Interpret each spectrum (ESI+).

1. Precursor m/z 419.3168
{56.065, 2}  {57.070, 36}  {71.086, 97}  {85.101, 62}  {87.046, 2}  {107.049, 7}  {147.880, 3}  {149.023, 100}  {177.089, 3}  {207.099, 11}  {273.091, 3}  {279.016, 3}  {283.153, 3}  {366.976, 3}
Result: Formula candidates: C26H43O4+ (68% of fragment height). If right, neutral C26H42O4, [M+H]+. Under C26H43O4+: fragments: 149.023 C8H5O3+, 107.049 C7H7O+, 85.101 C6H13+, 71.086 C5H11+, 57.070 C4H9+.

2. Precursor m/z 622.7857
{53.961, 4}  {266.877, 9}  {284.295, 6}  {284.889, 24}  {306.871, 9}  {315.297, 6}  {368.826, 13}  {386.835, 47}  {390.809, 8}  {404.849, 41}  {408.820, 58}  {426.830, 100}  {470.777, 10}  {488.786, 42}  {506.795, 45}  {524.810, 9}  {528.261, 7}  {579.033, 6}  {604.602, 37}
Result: Reads as inorganic or metal-containing ion. (p = 0.80).

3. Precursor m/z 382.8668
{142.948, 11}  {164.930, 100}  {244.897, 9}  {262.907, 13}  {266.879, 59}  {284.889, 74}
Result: Reads as inorganic or metal-containing ion. (p = 0.80).

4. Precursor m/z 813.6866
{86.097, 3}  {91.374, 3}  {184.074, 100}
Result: Likely formula C47H93N2O6P ([M+H]+, ion C47H94N2O6P+). (p = 1.00).
Fragment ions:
  184.074: C5H15NO4P+

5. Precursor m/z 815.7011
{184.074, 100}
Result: Likely formula C47H95N2O6P ([M+H]+, ion C47H96N2O6P+). (p = 0.89).
Fragment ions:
  184.074: C5H15NO4P+

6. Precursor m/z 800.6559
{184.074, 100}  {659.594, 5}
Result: Probably PC O-38:2, C46H90NO7P, as [M+H]+. (p = 0.86).
Fragment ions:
  184.074: C5H15NO4P+

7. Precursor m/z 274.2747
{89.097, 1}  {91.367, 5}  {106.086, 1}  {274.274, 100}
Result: Ion formula probably C16H36NO2+. A better scan would help confirm this.

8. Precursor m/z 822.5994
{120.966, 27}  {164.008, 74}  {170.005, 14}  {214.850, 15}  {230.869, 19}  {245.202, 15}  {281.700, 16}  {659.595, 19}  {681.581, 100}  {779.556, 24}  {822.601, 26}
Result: Probably PE 40:2, C45H86NO8P, as [M+Na]+. (p = 0.85).
Fragment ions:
  164.008: C2H8NNaO4P+
  779.556: C43H81NaO8P+
  822.601: precursor

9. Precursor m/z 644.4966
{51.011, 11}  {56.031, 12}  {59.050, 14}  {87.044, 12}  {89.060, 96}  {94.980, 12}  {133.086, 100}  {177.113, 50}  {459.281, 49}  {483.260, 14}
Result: Likely formula C32H66O11 ([M+NH4]+, ion C32H70NO11+). (p = 0.87).
Fragment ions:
  59.050: C3H7O+
  87.044: C4H7O2+
  89.060: C4H9O2+
  133.086: C6H13O3+
  177.113: C8H17O4+
  459.281: C20H43O11+
Chance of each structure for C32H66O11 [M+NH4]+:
  CCCCCCCCCCCCOCCOCCOCCOCCOCCOCCOCCOCCOCCOCCO, p=37%
  CC(C)CC(C)CC(CC(C)C)OCCOCCOCCOCCOCCOCCOCCOCCOCCOCCO, p=6%
  CCCCCCCCCCC(C)OCCOCCOCCOCCOCCOCCOCCOCCOCCOCCO (in silico), p=4%
  other, p=53%

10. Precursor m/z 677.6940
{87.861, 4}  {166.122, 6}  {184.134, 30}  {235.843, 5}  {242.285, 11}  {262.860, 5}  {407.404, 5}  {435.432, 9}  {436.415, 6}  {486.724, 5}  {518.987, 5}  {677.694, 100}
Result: Formula candidates: C44H89N2O2+ (56% of fragment height). If right, neutral C44H88N2O2, [M+H]+. Under C44H89N2O2+: peaks explained: 436.415 C28H54NO2+, 435.432 C28H55N2O+, 242.285 C16H36N+, 184.134 C10H18NO2+, 166.122 C10H16NO+.

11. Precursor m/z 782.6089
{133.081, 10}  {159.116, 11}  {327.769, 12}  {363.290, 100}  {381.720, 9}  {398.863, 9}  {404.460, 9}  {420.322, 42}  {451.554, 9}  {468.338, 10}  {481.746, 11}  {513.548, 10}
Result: Ion formula probably C45H85NO7P+. A better scan would help confirm this. (p = 0.78).
Fragment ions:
  159.116: C12H15+
  363.290: C23H39O3+
  420.322: C22H47NO4P+
  468.338: C27H49O4P+•

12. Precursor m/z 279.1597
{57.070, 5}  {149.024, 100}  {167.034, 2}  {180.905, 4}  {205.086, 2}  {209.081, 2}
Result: Tentatively MEHP, CCCCC(CC)COC(=O)c1ccccc1C(=O)O (C16H22O4, [M+H]+). (p = 0.65).
Fragment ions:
  57.070: C4H9+
  149.024: C8H5O3+
Chance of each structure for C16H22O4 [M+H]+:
  MEHP, CCCCC(CC)COC(=O)c1ccccc1C(=O)O, p=65%
  Octyl hydrogen phthalate, CCCCCCCCOC(=O)c1ccccc1C(=O)O, p=4%
  other, p=31%

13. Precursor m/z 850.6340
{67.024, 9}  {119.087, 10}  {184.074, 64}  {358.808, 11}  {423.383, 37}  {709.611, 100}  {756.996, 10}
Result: Composition C49H89NO8P+; not identified further.

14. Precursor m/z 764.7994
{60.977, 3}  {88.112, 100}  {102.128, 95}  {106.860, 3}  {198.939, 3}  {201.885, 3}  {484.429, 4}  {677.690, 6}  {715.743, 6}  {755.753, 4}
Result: Fragments with one fitting formula: 102.128 C6H16N+, 88.112 C5H14N+.

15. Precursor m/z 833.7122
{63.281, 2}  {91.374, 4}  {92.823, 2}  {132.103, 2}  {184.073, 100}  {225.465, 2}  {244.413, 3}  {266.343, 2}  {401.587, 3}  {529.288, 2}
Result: Ion formula probably C47H98N2O7P+. (p = 0.82).
Fragment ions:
  184.073: C5H15NO4P+

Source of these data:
Organism: Homo sapiens
MS platform: Thermo Q Exactive Orbitrap
Sample metadata: strain: 22Rv1; genotype: wild type control; material: prostate cancer cells; extract: butanol-methanol 1:1; condition: 22rv1_CTL; chromatography: Reversed phase; Acquity CSH C18 (100 x 2.1mm, 1.7um)
Study: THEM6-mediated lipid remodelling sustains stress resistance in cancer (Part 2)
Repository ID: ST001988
